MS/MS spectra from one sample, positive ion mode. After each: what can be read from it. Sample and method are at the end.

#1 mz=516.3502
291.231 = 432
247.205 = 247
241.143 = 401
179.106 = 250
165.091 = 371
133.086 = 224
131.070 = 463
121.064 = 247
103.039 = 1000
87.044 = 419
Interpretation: [M+NH4]+ of C27H46O8; a weak lead is CCCCCCCCCc1ccc(OCCOCCOCCOCCOCCOCC(=O)O)cc1 or something close to it. Eluted at 19.2 min.
Peak assignments: 87.044 C4H7O2+ | 103.039 C4H7O3+ | 121.064 C8H9O+ | 131.070 C6H11O3+ | 165.091 C10H13O2+ | 179.106 C11H15O2+ | 241.143 C13H21O4+ | 247.205 C17H27O+ | 291.231 C19H31O2+
Chance of each structure for C27H46O8 [M+NH4]+: CCCCCCCCCc1ccc(OCCOCCOCCOCCOCCOCC(=O)O)cc1 (0.42) | CCC(C)CCC(CC)c1ccc(OCCOCCOCCOCCOCCOCC(=O)O)cc1 (0.08) | something else (0.50)

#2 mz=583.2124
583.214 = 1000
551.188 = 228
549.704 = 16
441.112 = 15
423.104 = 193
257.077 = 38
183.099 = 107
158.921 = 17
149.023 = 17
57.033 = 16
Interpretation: Neutral losses: CH4O to 551.188. Small ions: 57.033 C3H5O+. Eluted at 18.4 min.

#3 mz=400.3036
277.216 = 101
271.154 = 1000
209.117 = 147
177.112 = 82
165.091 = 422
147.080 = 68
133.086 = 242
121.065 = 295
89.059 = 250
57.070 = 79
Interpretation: Likely Triton X-45(n=4), CC(C)(C)CC(C)(C)c1ccc(OCCOCCOCCOCCO)cc1 (C22H38O5, [M+NH4]+). Class: Benzene and substituted derivatives. Eluted at 18.5 min.
Peak assignments: 57.070 C4H9+ | 121.065 C8H9O+ | 147.080 C10H11O+ | 165.091 C10H13O2+ | 209.117 C12H17O3+ | 271.154 C14H23O5+
Chance of each structure for C22H38O5 [M+NH4]+: Triton X-45(n=4), CC(C)(C)CC(C)(C)c1ccc(OCCOCCOCCOCCO)cc1 (0.79) | something else (0.21)

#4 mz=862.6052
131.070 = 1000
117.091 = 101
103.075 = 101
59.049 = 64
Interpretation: Best ion formula, uncertain: C42H88NO16+. Eluted at 18.6 min.
Peak assignments: 59.049 C3H7O+ | 103.075 C5H11O2+ | 117.091 C6H13O2+ | 131.070 C6H11O3+
Chance of each structure for C42H84O16 [M+NH4]+: CC(O)COC(C)COC(C)COC(C)COC(C)COC(C)COC(C)COC(C)COC(C)COC(C)COC(C)COC(C)COC(C)COC(C)C(=O)O (in silico) (0.08) | CC(O)COC(C)COC(C)COC(C)COC(C)COC(C)COC(C)COC(C)COC(C)COC(C)COC(C)COC(C)COC(C)COCCC(=O)O (0.05) | something else (0.87)

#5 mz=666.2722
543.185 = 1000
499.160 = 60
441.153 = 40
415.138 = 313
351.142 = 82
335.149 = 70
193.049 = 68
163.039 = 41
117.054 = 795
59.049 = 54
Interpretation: Ion C32H44NO14+, likely [M+NH4]+ of C32H40O14; structure open. Eluted at 18.4 min.
Peak assignments: 59.049 C3H7O+ | 117.054 C5H9O3+ | 163.039 C9H7O3+ | 193.049 C10H9O4+ | 335.149 C18H23O6+ | 351.142 C18H23O7+ | 415.138 C22H23O8+ | 441.153 C24H25O8+

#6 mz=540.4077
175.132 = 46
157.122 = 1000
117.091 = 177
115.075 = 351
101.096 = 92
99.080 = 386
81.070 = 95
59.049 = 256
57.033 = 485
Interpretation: Ion C27H58NO9+, likely [M+NH4]+ of C27H54O9; structure open. Class: Organooxygen compounds. Eluted at 17.8 min.
Peak assignments: 57.033 C3H5O+ | 59.049 C3H7O+ | 81.070 C6H9+ | 99.080 C6H11O+ | 101.096 C6H13O+ | 115.075 C6H11O2+ | 117.091 C6H13O2+ | 157.122 C9H17O2+ | 175.132 C9H19O3+
Chance of each structure for C27H54O9 [M+NH4]+: C=CCOCC(C)OCC(C)OCC(C)OCC(C)OCC(C)OCC(C)OCC(C)OCC(C)O (in silico) (0.19) | C=CCOC(C)COC(C)COC(C)COC(C)COC(C)COC(C)COC(C)COC(C)CO (in silico) (0.03) | something else (0.78)

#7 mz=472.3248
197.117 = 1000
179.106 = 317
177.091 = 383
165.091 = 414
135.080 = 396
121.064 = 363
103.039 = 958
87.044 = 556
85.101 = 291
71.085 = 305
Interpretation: [M+NH4]+ of C25H42O7; a weak lead is CCCCCCCCCc1ccc(OCCOCCOCCOCCOCC(=O)O)cc1 or something close to it. Eluted at 19.2 min.
Peak assignments: 71.085 C5H11+ | 85.101 C6H13+ | 87.044 C4H7O2+ | 103.039 C4H7O3+ | 121.064 C8H9O+ | 135.080 C9H11O+ | 165.091 C10H13O2+ | 177.091 C11H13O2+ | 179.106 C11H15O2+ | 197.117 C11H17O3+
Chance of each structure for C25H42O7 [M+NH4]+: CCCCCCCCCc1ccc(OCCOCCOCCOCCOCC(=O)O)cc1 (0.21) | CCC(C)CCC(CC)c1ccc(OCCOCCOCCOCCOCC(=O)O)cc1 (0.09) | CCCCCCC(C)(C)c1ccc(OCCOCCOCCOCCOCC(=O)O)cc1 (in silico) (0.05) | something else (0.65)

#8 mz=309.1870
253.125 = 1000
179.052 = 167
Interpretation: Best ion formula, uncertain: C18H29O2S+. Eluted at 18.8 min.
Peak assignments: 179.052 C10H11OS+ | 253.125 C14H21O2S+

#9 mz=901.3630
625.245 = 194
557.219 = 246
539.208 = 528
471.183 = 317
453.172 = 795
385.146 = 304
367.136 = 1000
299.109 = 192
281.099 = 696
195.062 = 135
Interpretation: Likely CC(O)CC(=O)OC(C)CC(=O)OC(C)CC(=O)OC(C)CC(=O)OC(C)CC(=O)OC(C)CC(=O)OC(C)CC(=O)OC(C)CC(=O)OC(C)CC(=O)OC(C)CC(=O)O (C40H62O21, [M+Na]+). Class: Carboxylic acids and derivatives. Eluted at 17.4 min.
Peak assignments: 195.062 C8H12NaO4+ | 281.099 C12H18NaO6+ | 299.109 C12H20NaO7+ | 367.136 C16H24NaO8+ | 385.146 C16H26NaO9+ | 453.172 C20H30NaO10+ | 471.183 C20H32NaO11+ | 539.208 C24H36NaO12+ | 625.245 C28H42NaO14+
Chance of each structure for C40H62O21 [M+Na]+: CC(O)CC(=O)OC(C)CC(=O)OC(C)CC(=O)OC(C)CC(=O)OC(C)CC(=O)OC(C)CC(=O)OC(C)CC(=O)OC(C)CC(=O)OC(C)CC(=O)OC(C)CC(=O)O (0.76) | something else (0.24)

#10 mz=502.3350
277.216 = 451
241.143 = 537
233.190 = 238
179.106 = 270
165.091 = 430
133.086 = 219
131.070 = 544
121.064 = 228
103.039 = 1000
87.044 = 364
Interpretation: [M+NH4]+ of C26H44O8; best candidate, uncertain: CC(C)(C)CC(C)(C)c1ccc(OCCOCCOCCOCCOCCOCC(=O)O)cc1. Eluted at 18.6 min.
Peak assignments: 87.044 C4H7O2+ | 103.039 C4H7O3+ | 121.064 C8H9O+ | 131.070 C6H11O3+ | 133.086 C6H13O3+ | 165.091 C10H13O2+ | 179.106 C11H15O2+ | 233.190 C16H25O+ | 241.143 C13H21O4+ | 277.216 C18H29O2+
Chance of each structure for C26H44O8 [M+NH4]+: CC(C)(C)CC(C)(C)c1ccc(OCCOCCOCCOCCOCCOCC(=O)O)cc1 (0.59) | CCCCCCCCc1ccc(OCCOCCOCCOCCOCCOCC(=O)O)cc1 (0.12) | CCCCCC(C)(C)c1ccc(OCCOCCOCCOCCOCCOCC(=O)O)cc1 (0.03) | something else (0.26)

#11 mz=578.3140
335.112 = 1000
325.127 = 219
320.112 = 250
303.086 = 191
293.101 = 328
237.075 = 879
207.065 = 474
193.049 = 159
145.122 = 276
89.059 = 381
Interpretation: Small ions: 145.122 C8H17O2+, 89.059 C4H9O2+. Often a marker: 89.059 (polyethylene glycol unit); isomers are possible. Eluted at 17.4 min.

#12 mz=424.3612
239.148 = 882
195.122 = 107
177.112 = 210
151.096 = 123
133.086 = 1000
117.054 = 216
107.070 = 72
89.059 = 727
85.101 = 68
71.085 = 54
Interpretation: Likely Laureth-5, CCCCCCCCCCCCOCCOCCOCCOCCOCCO or a close isomer (C22H46O6, [M+NH4]+). Eluted at 19.0 min.
Peak assignments: 71.085 C5H11+ | 85.101 C6H13+ | 107.070 C4H11O3+ | 117.054 C5H9O3+ | 151.096 C6H15O4+ | 195.122 C8H19O5+ | 239.148 C10H23O6+
Chance of each structure for C22H46O6 [M+NH4]+: Laureth-5, CCCCCCCCCCCCOCCOCCOCCOCCOCCO (0.48) | CCCCCCCCCCC(C)OCCOCCOCCOCCOCCO (0.17) | CCCCCCCCCC(CC)OCCOCCOCCOCCOCCO (0.09) | CCCCCCCC(CCCC)OCCOCCOCCOCCOCCO (0.04) | something else (0.22)

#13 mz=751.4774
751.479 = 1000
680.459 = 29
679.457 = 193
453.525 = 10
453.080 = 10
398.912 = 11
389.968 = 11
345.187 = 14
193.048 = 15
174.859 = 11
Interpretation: Best ion formula, uncertain: C44H68N2O6P+. This scan alone may not settle the call. Eluted at 17.4 min.
Peak assignments: 679.457 C41H64N2O4P+ | 751.479 precursor

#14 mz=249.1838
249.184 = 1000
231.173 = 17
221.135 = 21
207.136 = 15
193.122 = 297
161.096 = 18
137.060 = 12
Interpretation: Likely 3',5'-Bis(tert-butyl)-4'-hydroxyacetophenone, CC(=O)c1cc(C(C)(C)C)c(O)c(C(C)(C)C)c1 (C16H24O2, [M+H]+). Eluted at 18.2 min.
Peak assignments: 137.060 C8H9O2+ | 161.096 C11H13O+ | 193.122 C12H17O2+ | 231.173 C16H23O+ | 249.184 precursor
Chance of each structure for C16H24O2 [M+H]+: 3',5'-Bis(tert-butyl)-4'-hydroxyacetophenone, CC(=O)c1cc(C(C)(C)C)c(O)c(C(C)(C)C)c1 (0.78) | 1-(3,5-dibutyl-4-hydroxyphenyl)ethanone, CCCCc1cc(C(C)=O)cc(CCCC)c1O (0.04) | something else (0.18)

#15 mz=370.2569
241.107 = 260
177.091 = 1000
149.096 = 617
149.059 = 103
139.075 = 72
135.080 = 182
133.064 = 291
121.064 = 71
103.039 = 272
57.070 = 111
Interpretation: Ion C20H36NO5+, likely [M+NH4]+ of C20H32O5; structure open. Eluted at 18.5 min.
Peak assignments: 57.070 C4H9+ | 103.039 C4H7O3+ | 121.064 C8H9O+ | 133.064 C9H9O+ | 135.080 C9H11O+ | 139.075 C8H11O2+ | 149.059 C9H9O2+ | 149.096 C10H13O+ | 177.091 C11H13O2+ | 241.107 C12H17O5+
Chance of each structure for C20H32O5 [M+NH4]+: CC(C)(C)CC(C)(C)c1ccc(OCCOCCOCC(=O)O)cc1 (in silico) (0.13) | CCCCCC(C)(C)c1ccc(OCCOCCOCC(=O)O)cc1 (0.10) | 2-[2-[2-(4-octylphenoxy)ethoxy]ethoxy]acetic acid, CCCCCCCCc1ccc(OCCOCCOCC(=O)O)cc1 (0.03) | something else (0.74)

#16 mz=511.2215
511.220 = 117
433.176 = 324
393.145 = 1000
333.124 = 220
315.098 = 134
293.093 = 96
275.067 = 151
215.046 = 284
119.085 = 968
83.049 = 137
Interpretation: Best ion formula, uncertain: C29H36O6P+. Eluted at 18.1 min.
Peak assignments: 83.049 C5H7O+ | 119.085 C9H11+ | 215.046 C9H12O4P+ | 275.067 C11H16O6P+ | 293.093 C15H18O4P+ | 315.098 C14H20O6P+ | 333.124 C18H22O4P+ | 393.145 C20H26O6P+ | 433.176 C23H30O6P+ | 511.220 precursor
Chance of each structure for C29H35O6P [M+H]+: CC(C)(c1ccccc1)c1ccc(OP2(=O)OCC(CO)(CO)CO2)c(C(C)(C)c2ccccc2)c1 (in silico) (0.10) | something else (0.90)

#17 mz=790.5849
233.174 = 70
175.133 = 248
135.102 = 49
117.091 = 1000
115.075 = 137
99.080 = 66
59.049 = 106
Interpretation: Likely CC(O)COC(C)COC(C)COC(C)COC(C)COC(C)COC(C)COC(C)COC(C)COC(C)COC(C)COC(C)COC(C)CO (C39H80O14, [M+NH4]+). Class: Organooxygen compounds. Eluted at 18.1 min.
Peak assignments: 59.049 C3H7O+ | 99.080 C6H11O+ | 115.075 C6H11O2+ | 117.091 C6H13O2+ | 135.102 C6H15O3+ | 175.133 C9H19O3+ | 233.174 C12H25O4+
Chance of each structure for C39H80O14 [M+NH4]+: CC(O)COC(C)COC(C)COC(C)COC(C)COC(C)COC(C)COC(C)COC(C)COC(C)COC(C)COC(C)COC(C)CO (0.75) | something else (0.25)

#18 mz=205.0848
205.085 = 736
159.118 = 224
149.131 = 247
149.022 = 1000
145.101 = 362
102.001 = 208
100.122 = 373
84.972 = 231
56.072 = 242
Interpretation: Ion C12H13O3+, likely [M+H]+ of C12H12O3; structure open. Eluted at 19.0 min.

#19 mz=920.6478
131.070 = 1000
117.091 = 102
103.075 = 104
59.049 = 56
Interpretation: Best ion formula, uncertain: C45H94NO17+. Eluted at 19.0 min.
Peak assignments: 59.049 C3H7O+ | 103.075 C5H11O2+ | 117.091 C6H13O2+ | 131.070 C6H11O3+
Chance of each structure for C45H90O17 [M+NH4]+: CC(O)COC(C)COC(C)COC(C)COC(C)COC(C)COC(C)COC(C)COC(C)COC(C)COC(C)COC(C)COC(C)COC(C)COC(C)C(=O)O (in silico) (0.12) | CC(O)COC(C)COC(C)COC(C)COC(C)COC(C)COC(C)COC(C)COC(C)COC(C)COC(C)COC(C)COC(C)COC(C)COCCC(=O)O (0.05) | something else (0.83)

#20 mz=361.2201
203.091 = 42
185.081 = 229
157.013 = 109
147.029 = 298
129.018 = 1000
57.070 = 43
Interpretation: Likely Tributyl citrate, CCCCOC(=O)CC(O)(CC(=O)OCCCC)C(=O)OCCCC (C18H32O7, [M+H]+). Class: Carboxylic acids and derivatives. Eluted at 18.9 min.
Peak assignments: 57.070 C4H9+ | 129.018 C5H5O4+ | 147.029 C5H7O5+ | 157.013 C6H5O5+ | 185.081 C9H13O4+ | 203.091 C9H15O5+
Chance of each structure for C18H32O7 [M+H]+: Tributyl citrate, CCCCOC(=O)CC(O)(CC(=O)OCCCC)C(=O)OCCCC (0.81) | tris(2-methylpropyl) 2-hydroxypropane-1,2,3-tricarboxylate, CC(C)COC(=O)CC(O)(CC(=O)OCC(C)C)C(=O)OCC(C)C (0.05) | something else (0.14)

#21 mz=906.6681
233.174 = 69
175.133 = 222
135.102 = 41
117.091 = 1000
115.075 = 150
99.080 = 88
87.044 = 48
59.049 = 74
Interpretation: Likely CC(O)COC(C)COC(C)COC(C)COC(C)COC(C)COC(C)COC(C)COC(C)COC(C)COC(C)COC(C)COC(C)COC(C)COC(C)CO (C45H92O16, [M+NH4]+). Class: Organooxygen compounds. Eluted at 19.1 min.
Peak assignments: 59.049 C3H7O+ | 87.044 C4H7O2+ | 99.080 C6H11O+ | 115.075 C6H11O2+ | 117.091 C6H13O2+ | 135.102 C6H15O3+ | 175.133 C9H19O3+ | 233.174 C12H25O4+
Chance of each structure for C45H92O16 [M+NH4]+: CC(O)COC(C)COC(C)COC(C)COC(C)COC(C)COC(C)COC(C)COC(C)COC(C)COC(C)COC(C)COC(C)COC(C)COC(C)CO (0.76) | something else (0.24)

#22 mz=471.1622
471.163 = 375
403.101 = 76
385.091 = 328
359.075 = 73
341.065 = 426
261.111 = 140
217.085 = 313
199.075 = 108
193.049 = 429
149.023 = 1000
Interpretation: Tentative formulas, best first: C25H27O9+ 0.90. If C25H27O9+: main product ions: 403.101 C20H19O9+, 385.091 C20H17O8+, 359.075 C18H15O8+, 341.065 C18H13O7+, 261.111 C15H17O4+, 217.085 C13H13O3+, 199.075 C13H11O2+, 193.049 C10H9O4+, 149.023 C8H5O3+. Eluted at 17.8 min.

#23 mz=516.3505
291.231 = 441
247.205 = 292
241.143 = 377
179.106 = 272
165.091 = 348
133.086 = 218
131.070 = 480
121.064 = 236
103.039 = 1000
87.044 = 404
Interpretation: [M+NH4]+ of C27H46O8; a weak lead is CCCCCCCCCc1ccc(OCCOCCOCCOCCOCCOCC(=O)O)cc1 or something close to it. Eluted at 19.2 min.
Peak assignments: 87.044 C4H7O2+ | 103.039 C4H7O3+ | 121.064 C8H9O+ | 131.070 C6H11O3+ | 165.091 C10H13O2+ | 179.106 C11H15O2+ | 241.143 C13H21O4+ | 247.205 C17H27O+ | 291.231 C19H31O2+
Chance of each structure for C27H46O8 [M+NH4]+: CCCCCCCCCc1ccc(OCCOCCOCCOCCOCCOCC(=O)O)cc1 (0.42) | CCC(C)CCC(CC)c1ccc(OCCOCCOCCOCCOCCOCC(=O)O)cc1 (0.08) | something else (0.50)

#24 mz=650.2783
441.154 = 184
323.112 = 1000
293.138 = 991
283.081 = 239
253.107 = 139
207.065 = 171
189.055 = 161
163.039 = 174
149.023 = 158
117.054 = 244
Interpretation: Ion C32H44NO13+, likely [M+NH4]+ of C32H40O13; structure open. Eluted at 18.0 min.
Peak assignments: 117.054 C5H9O3+ | 149.023 C8H5O3+ | 163.039 C9H7O3+ | 189.055 C11H9O3+ | 207.065 C11H11O4+ | 253.107 C13H17O5+ | 283.081 C13H15O7+ | 293.138 C16H21O5+ | 323.112 C16H19O7+ | 441.154 C24H25O8+

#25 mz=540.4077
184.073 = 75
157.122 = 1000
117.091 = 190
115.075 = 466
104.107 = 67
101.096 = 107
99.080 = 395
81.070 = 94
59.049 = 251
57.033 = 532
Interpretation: Ion C27H58NO9+, likely [M+NH4]+ of C27H54O9; structure open. Class: Organooxygen compounds. Eluted at 17.4 min.
Peak assignments: 57.033 C3H5O+ | 59.049 C3H7O+ | 81.070 C6H9+ | 99.080 C6H11O+ | 101.096 C6H13O+ | 115.075 C6H11O2+ | 117.091 C6H13O2+ | 157.122 C9H17O2+
Chance of each structure for C27H54O9 [M+NH4]+: C=CCOCC(C)OCC(C)OCC(C)OCC(C)OCC(C)OCC(C)OCC(C)OCC(C)O (in silico) (0.19) | C=CCOC(C)COC(C)COC(C)COC(C)COC(C)COC(C)COC(C)COC(C)CO (in silico) (0.03) | something else (0.78)

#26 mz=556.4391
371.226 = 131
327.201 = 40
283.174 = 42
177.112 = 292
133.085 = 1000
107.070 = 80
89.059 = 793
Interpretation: Likely Octaethylene glycol monododecyl ether, CCCCCCCCCCCCOCCOCCOCCOCCOCCOCCOCCOCCO or a close isomer (C28H58O9, [M+NH4]+). Class: Organooxygen compounds. Eluted at 18.9 min.
Peak assignments: 89.059 C4H9O2+ | 107.070 C4H11O3+ | 133.085 C6H13O3+ | 177.112 C8H17O4+ | 283.174 C12H27O7+ | 327.201 C14H31O8+ | 371.226 C16H35O9+
Chance of each structure for C28H58O9 [M+NH4]+: Octaethylene glycol monododecyl ether, CCCCCCCCCCCCOCCOCCOCCOCCOCCOCCOCCOCCO (0.70) | something else (0.30)

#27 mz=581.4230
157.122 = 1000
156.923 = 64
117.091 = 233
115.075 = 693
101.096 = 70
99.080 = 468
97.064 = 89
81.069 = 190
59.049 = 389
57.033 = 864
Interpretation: Ion C30H61O10+, likely [M+H]+ of C30H60O10; structure open. Class: Organooxygen compounds. Eluted at 18.3 min.
Peak assignments: 57.033 C3H5O+ | 59.049 C3H7O+ | 81.069 C6H9+ | 97.064 C6H9O+ | 99.080 C6H11O+ | 101.096 C6H13O+ | 115.075 C6H11O2+ | 117.091 C6H13O2+ | 157.122 C9H17O2+
Chance of each structure: C=CCOCC(C)OCC(C)OCC(C)OCC(C)OCC(C)OCC(C)OCC(C)OCC(C)OCC(C)O as [M+H]+ (in silico) (0.09) | PPG (10), CC(O)COC(C)COC(C)COC(C)COC(C)COC(C)COC(C)COC(C)COC(C)COC(C)CO as [M+H-H2O]+ (0.09) | C=CCOC(C)COC(C)COC(C)COC(C)COC(C)COC(C)COC(C)COC(C)COC(C)CO as [M+H]+ (in silico) (0.05) | C=CCOCC(C)OCC(C)OCC(C)OCC(C)O as [2M+H]+ (0.05) | something else (0.72)

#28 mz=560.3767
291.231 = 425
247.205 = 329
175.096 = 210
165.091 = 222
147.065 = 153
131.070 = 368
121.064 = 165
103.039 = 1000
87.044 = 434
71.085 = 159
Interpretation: [M+NH4]+ of C29H50O9; a weak lead is CCCCCCCCCc1ccc(OCCOCCOCCOCCOCCOCCOCC(=O)O)cc1 or something close to it. Eluted at 19.2 min.
Peak assignments: 71.085 C5H11+ | 87.044 C4H7O2+ | 103.039 C4H7O3+ | 121.064 C8H9O+ | 131.070 C6H11O3+ | 147.065 C6H11O4+ | 165.091 C10H13O2+ | 175.096 C8H15O4+ | 247.205 C17H27O+ | 291.231 C19H31O2+
Chance of each structure for C29H50O9 [M+NH4]+: CCCCCCCCCc1ccc(OCCOCCOCCOCCOCCOCCOCC(=O)O)cc1 (0.36) | CCC(C)CCC(CC)c1ccc(OCCOCCOCCOCCOCCOCCOCC(=O)O)cc1 (0.08) | something else (0.56)

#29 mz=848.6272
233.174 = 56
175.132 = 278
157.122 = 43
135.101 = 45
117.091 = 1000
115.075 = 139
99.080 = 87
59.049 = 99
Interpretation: Likely CC(O)COC(C)COC(C)COC(C)COC(C)COC(C)COC(C)COC(C)COC(C)COC(C)COC(C)COC(C)COC(C)COC(C)CO (C42H86O15, [M+NH4]+). Class: Organooxygen compounds. Eluted at 18.7 min.
Peak assignments: 59.049 C3H7O+ | 99.080 C6H11O+ | 115.075 C6H11O2+ | 117.091 C6H13O2+ | 135.101 C6H15O3+ | 157.122 C9H17O2+ | 175.132 C9H19O3+ | 233.174 C12H25O4+
Chance of each structure for C42H86O15 [M+NH4]+: CC(O)COC(C)COC(C)COC(C)COC(C)COC(C)COC(C)COC(C)COC(C)COC(C)COC(C)COC(C)COC(C)COC(C)CO (0.77) | something else (0.23)

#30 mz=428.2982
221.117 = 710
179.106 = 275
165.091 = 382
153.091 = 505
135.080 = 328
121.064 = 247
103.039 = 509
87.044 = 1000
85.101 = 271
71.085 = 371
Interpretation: [M+NH4]+ of C23H38O6; a weak lead is 2-[2-[2-[2-(4-nonylphenoxy)ethoxy]ethoxy]ethoxy]acetic acid, CCCCCCCCCc1ccc(OCCOCCOCCOCC(=O)O)cc1 or something close to it. Eluted at 19.1 min.
Peak assignments: 71.085 C5H11+ | 85.101 C6H13+ | 87.044 C4H7O2+ | 103.039 C4H7O3+ | 121.064 C8H9O+ | 135.080 C9H11O+ | 153.091 C9H13O2+ | 165.091 C10H13O2+ | 179.106 C11H15O2+ | 221.117 C13H17O3+
Chance of each structure for C23H38O6 [M+NH4]+: 2-[2-[2-[2-(4-nonylphenoxy)ethoxy]ethoxy]ethoxy]acetic acid, CCCCCCCCCc1ccc(OCCOCCOCCOCC(=O)O)cc1 (0.11) | CCC(C)CCC(CC)c1ccc(OCCOCCOCCOCC(=O)O)cc1 (0.08) | something else (0.81)

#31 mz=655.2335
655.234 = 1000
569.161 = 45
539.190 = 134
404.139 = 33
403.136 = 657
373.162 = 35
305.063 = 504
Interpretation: Best ion formula, uncertain: C32H40NaO13+. Eluted at 18.0 min.
Peak assignments: 305.063 C13H14NaO7+ | 403.136 C19H24NaO8+ | 539.190 C29H31O10+ | 569.161 C27H30NaO12+ | 655.234 precursor

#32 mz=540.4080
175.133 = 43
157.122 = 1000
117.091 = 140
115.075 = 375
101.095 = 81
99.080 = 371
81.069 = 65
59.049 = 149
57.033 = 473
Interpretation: Ion C27H58NO9+, likely [M+NH4]+ of C27H54O9; structure open. Class: Organooxygen compounds. Eluted at 17.6 min.
Peak assignments: 57.033 C3H5O+ | 59.049 C3H7O+ | 81.069 C6H9+ | 99.080 C6H11O+ | 101.095 C6H13O+ | 115.075 C6H11O2+ | 117.091 C6H13O2+ | 157.122 C9H17O2+ | 175.133 C9H19O3+
Chance of each structure for C27H54O9 [M+NH4]+: C=CCOCC(C)OCC(C)OCC(C)OCC(C)OCC(C)OCC(C)OCC(C)OCC(C)O (in silico) (0.19) | C=CCOC(C)COC(C)COC(C)COC(C)COC(C)COC(C)COC(C)COC(C)CO (in silico) (0.03) | something else (0.78)

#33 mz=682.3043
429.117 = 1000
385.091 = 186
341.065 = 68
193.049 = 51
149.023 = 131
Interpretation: Tentative formulas, best first: C37H45N3NaO8+ 0.15. Eluted at 17.5 min.

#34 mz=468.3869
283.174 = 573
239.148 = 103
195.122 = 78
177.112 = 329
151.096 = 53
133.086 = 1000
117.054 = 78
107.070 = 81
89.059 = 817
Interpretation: Ion C24H54NO7+, likely [M+NH4]+ of C24H50O7; structure open. Class: Organooxygen compounds. Eluted at 18.9 min.
Peak assignments: 107.070 C4H11O3+ | 117.054 C5H9O3+ | 151.096 C6H15O4+ | 195.122 C8H19O5+ | 239.148 C10H23O6+ | 283.174 C12H27O7+
Chance of each structure for C24H50O7 [M+NH4]+: Hexaethylene glycol monododecyl ether, CCCCCCCCCCCCOCCOCCOCCOCCOCCOCCO (0.38) | CCCCCCCCCCC(C)OCCOCCOCCOCCOCCOCCO (in silico) (0.05) | something else (0.57)

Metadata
Source given for the study: environmental samples
Instrument: LTQ Orbitrap Elite
Sample: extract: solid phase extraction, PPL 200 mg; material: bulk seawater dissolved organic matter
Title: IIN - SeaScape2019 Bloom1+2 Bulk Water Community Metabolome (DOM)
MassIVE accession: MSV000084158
